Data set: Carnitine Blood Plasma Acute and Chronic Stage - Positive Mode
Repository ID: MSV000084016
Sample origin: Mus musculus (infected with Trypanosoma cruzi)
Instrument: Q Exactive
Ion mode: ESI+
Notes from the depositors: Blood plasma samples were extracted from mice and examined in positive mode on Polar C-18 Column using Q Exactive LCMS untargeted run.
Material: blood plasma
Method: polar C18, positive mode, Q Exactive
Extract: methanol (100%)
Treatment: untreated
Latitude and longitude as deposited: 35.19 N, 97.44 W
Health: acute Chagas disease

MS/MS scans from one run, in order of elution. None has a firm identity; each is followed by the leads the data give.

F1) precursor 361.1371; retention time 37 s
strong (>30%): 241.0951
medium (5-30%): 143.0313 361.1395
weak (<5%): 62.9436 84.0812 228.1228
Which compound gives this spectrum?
Best ion formula, uncertain: C16H22N2NaO6+. Confidence 0.84.
Peak assignments: m/z 84.0812 C5H10N+; m/z 143.0313 C4H8NaO4+; m/z 228.1228 C11H18NO4+; m/z 241.0951 C12H14N2NaO2+; m/z 361.1395 C16H22N2NaO6+ (precursor)

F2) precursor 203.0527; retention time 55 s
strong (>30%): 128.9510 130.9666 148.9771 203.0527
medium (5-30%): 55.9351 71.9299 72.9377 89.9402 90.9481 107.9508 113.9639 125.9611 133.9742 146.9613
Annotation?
Likely inorganic or metal-containing ion. Confidence 0.80.

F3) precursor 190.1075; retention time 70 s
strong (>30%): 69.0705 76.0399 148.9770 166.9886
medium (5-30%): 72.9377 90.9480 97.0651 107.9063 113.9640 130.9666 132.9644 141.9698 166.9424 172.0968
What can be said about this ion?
Best ion formula, uncertain: C8H16NO4+. This spectrum alone may not be enough to confirm it. Confidence 0.79.
Peak assignments: m/z 69.0705 C5H9+; m/z 76.0399 C2H6NO2+; m/z 97.0651 C6H9O+ loss of C2H7NO3; m/z 172.0968 C8H14NO3+ loss of H2O

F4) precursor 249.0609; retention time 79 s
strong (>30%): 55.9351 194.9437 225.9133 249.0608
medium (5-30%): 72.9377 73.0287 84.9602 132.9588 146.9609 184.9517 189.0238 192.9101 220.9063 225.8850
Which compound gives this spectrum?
Low-mass fragments fit 73.0287 C3H5O2+. Formula: undetermined. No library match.

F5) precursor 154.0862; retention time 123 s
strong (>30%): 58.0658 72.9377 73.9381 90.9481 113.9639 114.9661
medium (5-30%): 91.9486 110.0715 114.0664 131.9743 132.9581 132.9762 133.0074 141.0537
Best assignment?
Best ion formula, uncertain: C8H12NO2+. Some main peaks are unassigned, so the spectrum may be mixed.

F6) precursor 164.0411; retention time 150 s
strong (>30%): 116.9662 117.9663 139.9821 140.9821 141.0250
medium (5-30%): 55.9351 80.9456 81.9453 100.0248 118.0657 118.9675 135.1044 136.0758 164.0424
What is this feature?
Precursor loses CH2O2 + H2O to 100.0248. Low-mass fragments fit 118.0657 C8H8N+. Formula: undetermined. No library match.

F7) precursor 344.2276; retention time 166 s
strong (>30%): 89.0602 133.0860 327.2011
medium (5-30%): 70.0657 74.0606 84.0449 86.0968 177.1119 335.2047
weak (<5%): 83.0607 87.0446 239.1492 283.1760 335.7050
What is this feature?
[M+NH4]+ of C14H30O8, probably heptaethylene glycol, OCCOCCOCCOCCOCCOCCOCCO. Class: Organooxygen compounds. Confidence 0.85.
Peak assignments: m/z 89.0602 C4H9O2+ (*CCOCCO); m/z 133.0860 C6H13O3+ (*CCOCCOCCO); m/z 177.1119 C8H17O4+ (*CCOCCOCCOCCO); m/z 327.2011 C14H31O8+ loss of NH3
Chance of each structure for C14H30O8 [M+NH4]+: heptaethylene glycol, OCCOCCOCCOCCOCCOCCOCCO: 0.85; other: 0.15

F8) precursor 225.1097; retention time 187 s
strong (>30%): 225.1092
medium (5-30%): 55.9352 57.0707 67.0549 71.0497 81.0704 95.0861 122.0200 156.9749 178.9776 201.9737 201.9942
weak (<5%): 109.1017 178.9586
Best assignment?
The ion is C10H18NaO4+. This ion alone may not settle the call.
